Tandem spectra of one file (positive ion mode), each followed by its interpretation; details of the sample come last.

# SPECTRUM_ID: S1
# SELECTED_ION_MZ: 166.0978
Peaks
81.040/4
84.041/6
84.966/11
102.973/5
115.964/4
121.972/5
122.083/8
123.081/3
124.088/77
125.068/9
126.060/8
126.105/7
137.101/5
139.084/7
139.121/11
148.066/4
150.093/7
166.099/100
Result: The ion is C8H12N3O+. A better scan would help confirm this. It comes off at 6.3 min.

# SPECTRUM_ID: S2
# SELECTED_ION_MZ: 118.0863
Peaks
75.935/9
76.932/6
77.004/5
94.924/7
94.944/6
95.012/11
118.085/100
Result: Ion formula probably C5H12NO2+. It comes off at 6.6 min.

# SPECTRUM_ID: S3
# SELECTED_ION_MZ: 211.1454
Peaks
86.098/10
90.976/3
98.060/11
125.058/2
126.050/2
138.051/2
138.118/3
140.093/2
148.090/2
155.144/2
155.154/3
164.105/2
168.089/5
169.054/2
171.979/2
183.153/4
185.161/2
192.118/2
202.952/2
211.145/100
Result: The ion is C11H19N2O2+. A better scan would help confirm this. It comes off at 6.6 min.

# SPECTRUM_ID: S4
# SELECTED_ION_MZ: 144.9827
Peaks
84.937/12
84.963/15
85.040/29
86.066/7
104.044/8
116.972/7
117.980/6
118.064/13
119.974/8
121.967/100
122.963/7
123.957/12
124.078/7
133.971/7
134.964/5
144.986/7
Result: Ion formula probably C5H2N2NaS+. A better scan would help confirm this. Some main peaks are unassigned, so the spectrum may be mixed. It comes off at 6.7 min.

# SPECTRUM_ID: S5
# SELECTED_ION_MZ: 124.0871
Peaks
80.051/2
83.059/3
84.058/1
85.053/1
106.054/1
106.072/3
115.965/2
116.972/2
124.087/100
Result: The ion is C6H10N3+. A better scan would help confirm this. It comes off at 6.8 min.

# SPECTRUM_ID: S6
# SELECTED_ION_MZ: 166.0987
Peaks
82.017/8
83.057/7
84.043/11 "C4H6NO+ (C4H6N2 lost)"
85.046/7
107.059/7
116.969/4
119.961/5
120.083/6
123.056/9 "C6H7N2O+ (C2H5N lost)"
124.087/92 "C6H10N3+ (C2H2O lost)"
125.074/26
125.093/8
137.101/7
139.123/6
148.085/19
149.053/6
149.071/6 "C8H9N2O+ (NH3 lost)"
149.097/3
150.068/6 "C7H8N3O+ (CH4 lost)"
150.085/6
166.099/100 "C8H12N3O+ (precursor)"
Result: Ion C8H12N3O+, likely [M+H]+ of C8H11N3O; structure open. A better scan would help confirm this. It comes off at 6.9 min.

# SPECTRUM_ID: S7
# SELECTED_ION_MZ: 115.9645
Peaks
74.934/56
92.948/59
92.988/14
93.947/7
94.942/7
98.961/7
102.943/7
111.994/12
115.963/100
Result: Likely inorganic or metal-containing ion. It comes off at 7.0 min.

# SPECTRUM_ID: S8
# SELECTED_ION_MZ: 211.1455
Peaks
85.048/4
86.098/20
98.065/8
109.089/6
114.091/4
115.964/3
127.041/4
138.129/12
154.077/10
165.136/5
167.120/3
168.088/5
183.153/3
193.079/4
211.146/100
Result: [M+H]+ of C11H18N2O2; a weak lead is Cyclo(proline-leucine), CC(C)CC1NC(=O)C2CCCN2C1=O or something close to it. It comes off at 7.1 min.

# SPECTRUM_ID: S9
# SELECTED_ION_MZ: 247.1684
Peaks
122.089/8
124.063/8
124.090/100
133.970/11
148.091/21
165.115/7
174.105/12
175.955/11
180.997/10
181.977/7
187.096/14
188.092/8
188.994/10
189.111/5
195.117/8 "C15H15+ (CH8O2 lost)"
198.070/11
208.971/12
219.877/7
230.894/7
Result: Ion formula probably C16H23O2+. It comes off at 7.3 min.

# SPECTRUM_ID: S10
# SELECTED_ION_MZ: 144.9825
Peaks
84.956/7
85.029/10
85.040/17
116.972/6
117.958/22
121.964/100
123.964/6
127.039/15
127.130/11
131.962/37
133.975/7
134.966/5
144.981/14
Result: Ion formula probably C5H2N2NaS+. A better scan would help confirm this. Some main peaks are unassigned, so the spectrum may be mixed. It comes off at 7.4 min.

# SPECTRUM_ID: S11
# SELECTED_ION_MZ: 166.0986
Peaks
83.058/4
84.030/3
84.045/4
98.059/4 "C5H8NO+ (C3H4N2 lost)"
109.078/5
120.081/7
123.094/7
124.059/7
124.087/100 "C6H10N3+ (C2H2O lost)"
125.069/15
126.072/5
138.026/5
138.053/6
139.125/3
143.973/3
147.047/3
148.087/13 "C8H10N3+ (H2O lost)"
148.117/6
166.098/52 "C8H12N3O+ (precursor)"
Result: Ion C8H12N3O+, likely [M+H]+ of C8H11N3O; structure open. A better scan would help confirm this. It comes off at 7.4 min.
Possible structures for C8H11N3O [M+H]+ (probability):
- 6% CC(=O)Nc1cnc(C)nc1C (in silico)
- 5% N-(2,5-dimethylpyrimidin-4-yl)acetamide, CC(=O)Nc1nc(C)ncc1C (in silico)
- 5% N-(4,6-dimethylpyrimidin-2-yl)acetamide, CC(=O)Nc1nc(C)cc(C)n1
- 5% 1-(4,6-dimethyl-1,3,5-triazin-2-yl)propan-2-one, CC(=O)Cc1nc(C)nc(C)n1
- 79% something else

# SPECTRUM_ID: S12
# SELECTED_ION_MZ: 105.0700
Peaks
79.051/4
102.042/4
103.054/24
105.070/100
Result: The ion is C8H9+. It comes off at 7.6 min.

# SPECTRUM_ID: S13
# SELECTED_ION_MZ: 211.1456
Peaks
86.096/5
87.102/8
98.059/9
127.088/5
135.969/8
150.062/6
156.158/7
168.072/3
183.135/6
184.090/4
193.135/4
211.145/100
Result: The ion is C11H19N2O2+. A better scan would help confirm this. It comes off at 7.6 min.

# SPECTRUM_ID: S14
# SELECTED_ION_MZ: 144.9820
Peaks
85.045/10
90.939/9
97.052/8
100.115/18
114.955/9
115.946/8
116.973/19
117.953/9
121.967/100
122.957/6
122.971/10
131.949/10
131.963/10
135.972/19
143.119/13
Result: Ion formula probably C5H2N2NaS+. A better scan would help confirm this. Some main peaks are unassigned, so the spectrum may be mixed. It comes off at 7.8 min.

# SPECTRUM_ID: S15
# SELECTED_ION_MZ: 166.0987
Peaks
83.061/4 "C4H7N2+ (C4H5NO lost)"
84.042/5
107.058/8
108.040/4
108.069/4
109.075/2
119.957/6
120.083/3
121.080/3
122.089/4
123.069/4
124.086/68 "C6H10N3+ (C2H2O lost)"
125.065/8
131.060/3 "C8H7N2+ (H2O + NH3 lost)"
137.118/2
141.973/3
149.083/3
150.068/3 "C7H8N3O+ (CH4 lost)"
166.099/100 "C8H12N3O+ (precursor)"
Result: Ion C8H12N3O+, likely [M+H]+ of C8H11N3O; structure open. A better scan would help confirm this. It comes off at 7.9 min.

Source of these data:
Organism listed for the study: Escherichia coli
Acquired on: maXis 4G
Preparation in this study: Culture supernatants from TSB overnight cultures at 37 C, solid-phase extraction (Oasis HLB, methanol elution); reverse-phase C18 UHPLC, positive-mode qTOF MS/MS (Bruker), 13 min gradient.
Material: culture supernatant
Extract: solid-phase extraction, methanol eluate
Medium: tryptic soy broth
Data set: AMG Bloom Attack
Tags: bacteria, cultures, bloom
